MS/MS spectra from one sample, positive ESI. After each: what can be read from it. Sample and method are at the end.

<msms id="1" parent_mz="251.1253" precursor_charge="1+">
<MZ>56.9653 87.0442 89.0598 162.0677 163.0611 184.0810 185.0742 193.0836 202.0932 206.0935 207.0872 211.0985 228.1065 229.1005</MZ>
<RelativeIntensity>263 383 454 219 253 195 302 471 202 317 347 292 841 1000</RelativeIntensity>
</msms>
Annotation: Ion formula probably C12H20NaO4+. A better scan would help confirm this. Elutes at 2.7 min.

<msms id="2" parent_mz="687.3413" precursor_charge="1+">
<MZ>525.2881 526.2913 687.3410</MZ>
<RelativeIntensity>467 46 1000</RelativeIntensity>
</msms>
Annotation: Ion C28H56NaO17+, likely [M+Na]+ of C28H56O17; structure open. Estimated probability 0.78. Elutes at 2.7 min.
Candidates for C28H56O17 [M+Na]+, with the chance of each: OCCOCCOCCOCCOCCOCCOCCOCCOCCOCCOCCOC1OC(CO)C(O)C(O)C1O (in silico): 18% | not listed: 82%
Peaks: 525.2881 C22H46NaO12+ | 687.3410 precursor

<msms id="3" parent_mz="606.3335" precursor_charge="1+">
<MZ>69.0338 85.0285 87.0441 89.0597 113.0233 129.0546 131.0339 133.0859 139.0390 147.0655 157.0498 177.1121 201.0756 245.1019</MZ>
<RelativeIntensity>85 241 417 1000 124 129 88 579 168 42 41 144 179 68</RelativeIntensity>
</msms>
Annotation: Ion formula probably C25H52NO15+. Estimated probability 0.69. Elutes at 2.7 min.
Peaks: 69.0338 C4H5O+ | 85.0285 C4H5O2+ | 87.0441 C4H7O2+ | 89.0597 C4H9O2+ | 113.0233 C5H5O3+ | 129.0546 C6H9O3+ | 131.0339 C5H7O4+ | 139.0390 C7H7O3+ | 147.0655 C6H11O4+ | 157.0498 C7H9O4+ | 177.1121 C8H17O4+ | 201.0756 C9H13O5+ | 245.1019 C11H17O6+

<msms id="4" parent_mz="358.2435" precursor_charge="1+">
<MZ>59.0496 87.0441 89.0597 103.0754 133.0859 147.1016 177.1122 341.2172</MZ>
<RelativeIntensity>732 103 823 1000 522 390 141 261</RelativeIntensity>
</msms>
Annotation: [M+NH4]+ of C15H32O8, probably COCCOCCOCCOCCOCCOCCOCCO. Estimated probability 0.79. Elutes at 2.6 min.
Candidates for C15H32O8 [M+NH4]+, with the chance of each: COCCOCCOCCOCCOCCOCCOCCO: 79% | not listed: 21%
Peaks: 59.0496 C3H7O+ | 87.0441 C4H7O2+ | 89.0597 C4H9O2+ | 103.0754 C5H11O2+ from *CCOCCOC | 147.1016 C7H15O3+ from *CCOCCOCCOC | 177.1122 C8H17O4+ | 341.2172 C15H33O8+ loss of NH3

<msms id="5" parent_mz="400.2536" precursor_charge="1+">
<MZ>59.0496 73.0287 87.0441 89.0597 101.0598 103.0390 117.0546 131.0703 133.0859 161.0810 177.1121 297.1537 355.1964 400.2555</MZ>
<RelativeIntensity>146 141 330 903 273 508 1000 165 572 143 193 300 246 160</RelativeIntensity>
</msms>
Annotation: Ion C17H38NO9+, likely [M+NH4]+ of C17H34O9; structure open. Estimated probability 0.82. Elutes at 2.6 min.
Peaks: 59.0496 C3H7O+ | 73.0287 C3H5O2+ | 87.0441 C4H7O2+ | 89.0597 C4H9O2+ | 101.0598 C5H9O2+ | 103.0390 C4H7O3+ | 117.0546 C5H9O3+ | 131.0703 C6H11O3+ | 161.0810 C7H13O4+ | 177.1121 C8H17O4+ | 297.1537 C12H25O8+ | 355.1964 C15H31O9+ loss of C2H7N | 400.2555 precursor

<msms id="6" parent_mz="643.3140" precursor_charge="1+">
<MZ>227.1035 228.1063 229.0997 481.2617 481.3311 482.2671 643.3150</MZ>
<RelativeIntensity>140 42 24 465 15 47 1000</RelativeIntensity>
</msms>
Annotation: Ion formula probably C26H52NaO16+. Estimated probability 0.50. Elutes at 2.6 min.
Candidates for C26H52O16 [M+Na]+, with the chance of each: OCCOCCOCCOCCOCCOCCOCCOCCOCCOCCOC1OC(CO)C(O)C(O)C1O (in silico): 14% | not listed: 86%
Peaks: 481.2617 C20H42NaO11+ | 643.3150 precursor

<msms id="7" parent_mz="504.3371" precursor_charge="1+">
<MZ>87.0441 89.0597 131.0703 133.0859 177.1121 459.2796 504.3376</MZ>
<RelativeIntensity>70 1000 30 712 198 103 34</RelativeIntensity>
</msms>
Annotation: [M+NH4]+ of C22H46O11; best candidate, uncertain: CCOCCOCCOCCOCCOCCOCCOCCOCCOCCOCCO. Estimated probability 0.64. Elutes at 2.7 min.
Candidates for C22H46O11 [M+NH4]+, with the chance of each: CCOCCOCCOCCOCCOCCOCCOCCOCCOCCOCCO: 64% | OCCOCCOCCOCCOCCCCOCCOCCOCCOCCOCCO: 3% | not listed: 33%
Peaks: 87.0441 C4H7O2+ | 89.0597 C4H9O2+ | 177.1121 C8H17O4+ | 459.2796 C20H43O11+ loss of C2H7N | 504.3376 precursor

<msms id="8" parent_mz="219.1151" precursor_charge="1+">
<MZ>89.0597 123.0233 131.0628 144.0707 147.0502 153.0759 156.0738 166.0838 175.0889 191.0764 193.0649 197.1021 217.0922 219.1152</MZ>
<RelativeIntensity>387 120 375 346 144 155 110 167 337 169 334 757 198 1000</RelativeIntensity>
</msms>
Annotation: Small ions: 89.0597 C4H9O2+. Possible markers: 89.0597 (polyethylene glycol unit). Formula: undetermined. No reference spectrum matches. Elutes at 2.6 min.

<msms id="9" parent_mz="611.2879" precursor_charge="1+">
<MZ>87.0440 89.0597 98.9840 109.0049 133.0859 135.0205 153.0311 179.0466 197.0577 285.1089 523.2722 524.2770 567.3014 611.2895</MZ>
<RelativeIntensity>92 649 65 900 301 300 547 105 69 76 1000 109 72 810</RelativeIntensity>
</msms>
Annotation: Small ions: 89.0597 C4H9O2+, 87.0440 C4H7O2+. Possible markers: 89.0597 (polyethylene glycol unit). Formula: undetermined. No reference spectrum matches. Elutes at 2.7 min.

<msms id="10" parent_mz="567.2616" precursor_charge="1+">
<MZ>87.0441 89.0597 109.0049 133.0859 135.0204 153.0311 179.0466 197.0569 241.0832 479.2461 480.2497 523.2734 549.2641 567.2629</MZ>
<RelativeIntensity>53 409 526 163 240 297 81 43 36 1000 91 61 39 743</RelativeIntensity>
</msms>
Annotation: Ion formula probably C23H44NaO14+. Another ion of the same compound would help confirm this. Estimated probability 0.55. Elutes at 2.6 min.
Peaks: 87.0441 C4H7O2+ | 89.0597 C4H9O2+ | 479.2461 C20H40NaO11+ loss of C3H4O3 | 523.2734 C22H44NaO12+ loss of CO2 | 567.2629 precursor

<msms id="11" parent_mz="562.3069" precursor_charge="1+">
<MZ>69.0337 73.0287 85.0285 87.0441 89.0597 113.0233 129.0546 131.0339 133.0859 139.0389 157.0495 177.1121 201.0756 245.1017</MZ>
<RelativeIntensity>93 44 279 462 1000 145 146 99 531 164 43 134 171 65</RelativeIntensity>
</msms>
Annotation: Small ions: 139.0389 C7H7O3+, 131.0339 C5H7O4+, 129.0546 C6H9O3+, 113.0233 C5H5O3+, 89.0597 C4H9O2+, 87.0441 C4H7O2+, 85.0285 C4H5O2+, 69.0337 C4H5O+. Possible markers: 89.0597 (polyethylene glycol unit). Formula candidates: C23H48NO14+ 0.42. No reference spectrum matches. Elutes at 2.6 min.

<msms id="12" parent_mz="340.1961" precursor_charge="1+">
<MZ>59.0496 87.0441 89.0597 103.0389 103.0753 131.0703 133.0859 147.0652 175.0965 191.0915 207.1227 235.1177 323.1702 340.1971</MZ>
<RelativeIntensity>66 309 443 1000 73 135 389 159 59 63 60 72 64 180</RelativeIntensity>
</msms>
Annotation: [M+NH4]+ of C14H26O8; best candidate, uncertain: 1,4,7,10,13,16,19-heptaoxacyclohenicosan-2-one, O=C1COCCOCCOCCOCCOCCOCCO1. Estimated probability 0.64. Elutes at 2.6 min.
Candidates for C14H26O8 [M+NH4]+, with the chance of each: 1,4,7,10,13,16,19-heptaoxacyclohenicosan-2-one, O=C1COCCOCCOCCOCCOCCOCCO1: 64% | not listed: 36%
Peaks: 59.0496 C3H7O+ | 87.0441 C4H7O2+ | 89.0597 C4H9O2+ | 103.0389 C4H7O3+ | 103.0753 C5H11O2+ | 131.0703 C6H11O3+ | 147.0652 C6H11O4+ | 175.0965 C8H15O4+ | 191.0915 C8H15O5+ | 207.1227 C9H19O5+ | 235.1177 C10H19O6+ | 323.1702 C14H27O8+ loss of NH3 | 340.1971 precursor

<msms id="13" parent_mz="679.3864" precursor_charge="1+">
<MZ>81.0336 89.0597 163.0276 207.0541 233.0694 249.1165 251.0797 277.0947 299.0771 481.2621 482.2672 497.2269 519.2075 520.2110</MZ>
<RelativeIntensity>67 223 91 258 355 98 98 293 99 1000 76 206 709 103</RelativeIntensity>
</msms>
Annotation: Ion formula probably C28H59N2O16+. A better scan would help confirm this. Elutes at 2.7 min.

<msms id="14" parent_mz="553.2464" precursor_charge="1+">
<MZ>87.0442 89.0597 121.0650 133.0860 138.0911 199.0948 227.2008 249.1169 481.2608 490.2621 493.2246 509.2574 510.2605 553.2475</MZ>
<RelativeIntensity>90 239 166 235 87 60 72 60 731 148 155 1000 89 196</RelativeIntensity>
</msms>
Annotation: Losses from the precursor: CO2 to 509.2574, C2H4O2 to 493.2246. Small ions: 138.0911 C8H12NO+, 121.0650 C8H9O+, 89.0597 C4H9O2+, 87.0442 C4H7O2+. Possible markers: 89.0597 (polyethylene glycol unit). Formula: undetermined. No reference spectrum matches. Elutes at 2.6 min.

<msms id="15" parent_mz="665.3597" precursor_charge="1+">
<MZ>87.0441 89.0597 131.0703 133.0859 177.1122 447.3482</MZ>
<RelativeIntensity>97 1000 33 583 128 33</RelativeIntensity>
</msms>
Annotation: Ion C28H57O17+, likely [M+H]+ of C28H56O17; structure open. Estimated probability 0.88. Elutes at 2.7 min.
Candidates for C28H56O17 [M+H]+, with the chance of each: OCCOCCOCCOCCOCCOCCOCCOCCOCCOCCOCCOC1OC(CO)C(O)C(O)C1O (in silico): 15% | not listed: 85%
Peaks: 87.0441 C4H7O2+ | 89.0597 C4H9O2+ | 177.1122 C8H17O4+

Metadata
Source: Homo sapiens
Instrument: Q Exactive
Study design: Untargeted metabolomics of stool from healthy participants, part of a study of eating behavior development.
Clinical group: healthy
Extract: ethanol-water (9:1)
Material: stool
Method: C18 RP-UHPLC, Q Exactive, positive mode
Study: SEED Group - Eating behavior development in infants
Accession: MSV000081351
